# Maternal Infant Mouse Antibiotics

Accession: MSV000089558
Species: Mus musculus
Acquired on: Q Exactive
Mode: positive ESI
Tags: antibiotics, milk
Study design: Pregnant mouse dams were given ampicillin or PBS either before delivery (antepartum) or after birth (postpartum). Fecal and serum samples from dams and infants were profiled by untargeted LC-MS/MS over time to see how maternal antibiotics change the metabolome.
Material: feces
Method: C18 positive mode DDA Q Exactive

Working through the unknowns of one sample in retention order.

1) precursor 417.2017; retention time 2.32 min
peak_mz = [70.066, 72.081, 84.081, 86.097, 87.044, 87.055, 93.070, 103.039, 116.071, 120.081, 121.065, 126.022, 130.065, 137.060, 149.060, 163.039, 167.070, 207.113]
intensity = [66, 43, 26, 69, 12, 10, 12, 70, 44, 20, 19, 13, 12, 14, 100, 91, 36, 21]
ann = ["C4H8N+", "C4H10N+", "C5H10N+", "C5H12N+", "C4H7O2+", "C3H7N2O+", "C7H9+", "C4H7O3+", "C5H10NO2+", "C8H10N+", "C8H9O+", "", "C9H8N+", "C8H9O2+", "C9H9O2+", "C9H7O3+", "C9H11O3+", "C11H15N2O2+"]
Call: Ion formula probably C22H29N2O6+. A better scan would help confirm this.
Possible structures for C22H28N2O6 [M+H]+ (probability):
  O=C(CCc1ccc(O)c(O)c1)NCCCCNC(=O)CCc1ccc(O)c(O)c1 (in silico), p=12%
  O=C(CCc1ccc(O)cc1O)NCCCCNC(=O)CCc1ccc(O)cc1O, p=3%
  not listed, p=85%

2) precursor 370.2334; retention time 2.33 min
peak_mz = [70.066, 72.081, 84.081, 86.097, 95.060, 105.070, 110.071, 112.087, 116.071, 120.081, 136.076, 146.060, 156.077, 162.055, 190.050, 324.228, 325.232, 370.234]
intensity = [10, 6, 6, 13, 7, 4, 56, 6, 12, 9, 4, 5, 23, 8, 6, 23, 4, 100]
ann = ["C4H8N+", "C4H10N+", "C5H10N+", "C5H12N+", "C5H7N2+", "C8H9+", "C5H8N3+", "C5H10N3+", "C5H10NO2+", "C8H10N+", "C8H10NO+", "C9H8NO+", "C6H10N3O2+", "C9H8NO2+", "C10H8NO3+", "C17H30N3O3+ (loss of CH2O2)", "", "precursor"]
Call: Ion formula probably C18H32N3O5+. A better scan would help confirm this.

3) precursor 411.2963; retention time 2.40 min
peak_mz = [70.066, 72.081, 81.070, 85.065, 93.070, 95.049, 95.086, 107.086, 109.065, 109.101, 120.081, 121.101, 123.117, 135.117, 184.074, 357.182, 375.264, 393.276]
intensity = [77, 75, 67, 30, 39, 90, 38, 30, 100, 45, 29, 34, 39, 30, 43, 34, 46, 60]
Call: By mass alone: 135.117 C10H15+, 123.117 C9H15+, 120.081 C8H10N+, 109.101 C8H13+, 109.065 C7H9O+, 107.086 C8H11+, 95.086 C7H11+, 95.049 C6H7O+, 93.070 C7H9+, 85.065 C5H9O+, 81.070 C6H9+, 72.081 C4H10N+, 70.066 C4H8N+.

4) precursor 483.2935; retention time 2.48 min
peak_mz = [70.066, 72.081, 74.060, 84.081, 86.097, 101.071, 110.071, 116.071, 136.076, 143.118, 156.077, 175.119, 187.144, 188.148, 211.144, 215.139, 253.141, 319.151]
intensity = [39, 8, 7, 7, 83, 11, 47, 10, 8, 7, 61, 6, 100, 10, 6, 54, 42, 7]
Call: By mass alone: 156.077 C6H10N3O2+, 143.118 C7H15N2O+, 136.076 C8H10NO+, 116.071 C5H10NO2+, 110.071 C5H8N3+, 101.071 C4H9N2O+, 86.097 C5H12N+, 84.081 C5H10N+, 74.060 C3H8NO+, 72.081 C4H10N+, 70.066 C4H8N+. Candidate ion formulas, none certain: C22H39N6O6+ 0.23.

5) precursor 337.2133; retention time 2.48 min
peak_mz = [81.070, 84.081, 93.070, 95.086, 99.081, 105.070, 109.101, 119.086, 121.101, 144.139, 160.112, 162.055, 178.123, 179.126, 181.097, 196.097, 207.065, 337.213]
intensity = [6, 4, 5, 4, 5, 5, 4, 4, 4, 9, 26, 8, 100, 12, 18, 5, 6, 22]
ann = ["C6H9+", "C5H10N+", "C7H9+", "C7H11+", "C6H11O+", "C8H9+", "C8H13+", "", "", "C8H18NO+", "C11H14N+", "C9H8NO2+", "C11H16NO+", "", "C9H13N2O2+", "C10H14NO3+", "C11H11O4+", "precursor"]
Call: Ion C18H29N2O4+, likely [M+H]+ of C18H28N2O4; structure open.

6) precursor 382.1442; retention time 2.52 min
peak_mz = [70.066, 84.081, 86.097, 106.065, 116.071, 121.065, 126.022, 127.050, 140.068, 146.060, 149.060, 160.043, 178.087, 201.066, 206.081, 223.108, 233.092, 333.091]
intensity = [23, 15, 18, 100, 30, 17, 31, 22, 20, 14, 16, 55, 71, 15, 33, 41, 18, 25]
ann = ["C4H8N+", "C5H10N+", "C5H12N+", "C7H8N+", "C5H10NO2+", "C8H9O+", "C2H8NO3S+", "C5H7N2O2+", "", "C9H8NO+", "C9H9O2+", "C6H10NO2S+", "C10H12NO2+", "C11H9N2O2+", "C11H12NO3+", "C11H15N2O3+", "C12H13N2O3+", "C16H17N2O4S+ (loss of CH7NO)"]
Call: Ion C17H24N3O5S+, likely [M+H]+ of C17H23N3O5S; structure open. Class: Carboxylic acids and derivatives. A better scan would help confirm this.
Possible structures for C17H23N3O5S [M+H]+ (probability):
  COC(=O)C(NC(=O)C(N)c1ccccc1)C1NC(C(=O)O)C(C)(C)S1 (in silico), p=11%
  not listed, p=89%

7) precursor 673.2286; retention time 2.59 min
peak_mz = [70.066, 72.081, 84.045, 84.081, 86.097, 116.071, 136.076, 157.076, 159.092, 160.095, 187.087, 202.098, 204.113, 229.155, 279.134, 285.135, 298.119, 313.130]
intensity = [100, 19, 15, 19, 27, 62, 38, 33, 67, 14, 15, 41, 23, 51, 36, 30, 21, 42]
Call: By mass alone: 159.092 C10H11N2+, 157.076 C10H9N2+, 136.076 C8H10NO+, 116.071 C5H10NO2+, 86.097 C5H12N+, 84.081 C5H10N+, 84.045 C4H6NO+, 72.081 C4H10N+, 70.066 C4H8N+.

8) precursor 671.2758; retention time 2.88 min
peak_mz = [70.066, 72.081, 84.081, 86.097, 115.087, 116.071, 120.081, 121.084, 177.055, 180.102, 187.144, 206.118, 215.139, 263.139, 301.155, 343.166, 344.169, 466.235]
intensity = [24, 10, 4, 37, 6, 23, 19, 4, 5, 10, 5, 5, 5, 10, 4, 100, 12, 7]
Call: By mass alone: 120.081 C8H10N+, 116.071 C5H10NO2+, 115.087 C5H11N2O+, 86.097 C5H12N+, 72.081 C4H10N+, 70.066 C4H8N+. Candidate ion formulas, none certain: C41H39N2O7+ 0.10.
